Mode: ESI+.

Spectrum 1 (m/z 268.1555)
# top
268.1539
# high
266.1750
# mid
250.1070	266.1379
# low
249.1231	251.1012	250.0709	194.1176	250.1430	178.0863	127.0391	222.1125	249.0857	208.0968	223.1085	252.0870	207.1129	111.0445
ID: Tentative composition C14H22NO4+. Retention 2.3 min.

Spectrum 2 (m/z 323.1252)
# top
323.1239 [C15H19N2O6+ precursor]
# high
305.1138 [C15H17N2O5+ (H2O lost)]	321.1445
# mid
277.1188 [C14H17N2O4+ (CH2O2 lost)]	307.1291	321.1104	261.1241 [C14H17N2O3+ (CH2O3 lost)]	321.1865	306.0962	84.0814 [C5H10N+]	261.1477	304.0756	279.1341 [C14H19N2O4+ (CO2 lost)]	243.1413	305.1490	146.0813 [C6H12NO3+]
# low
168.0656 [C8H10NO3+]	278.1013
ID: Tentative composition C15H19N2O6+. Retention 2.3 min.

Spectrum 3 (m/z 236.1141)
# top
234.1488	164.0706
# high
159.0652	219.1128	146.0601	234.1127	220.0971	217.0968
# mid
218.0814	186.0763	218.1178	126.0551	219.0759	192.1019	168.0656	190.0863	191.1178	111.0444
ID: Composition C9H18NO6+; not identified further. This scan alone may not settle the call. Retention 2.3 min.

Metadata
Listed for the study as a whole: Synechococcus, environmental samples
Instrument: Q Exactive HF-X
Preparation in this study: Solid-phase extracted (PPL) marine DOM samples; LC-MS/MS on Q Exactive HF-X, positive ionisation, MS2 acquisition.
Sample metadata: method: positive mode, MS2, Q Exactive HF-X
Study: DOM Interlab-LCMS 2021 - lab 18
MassIVE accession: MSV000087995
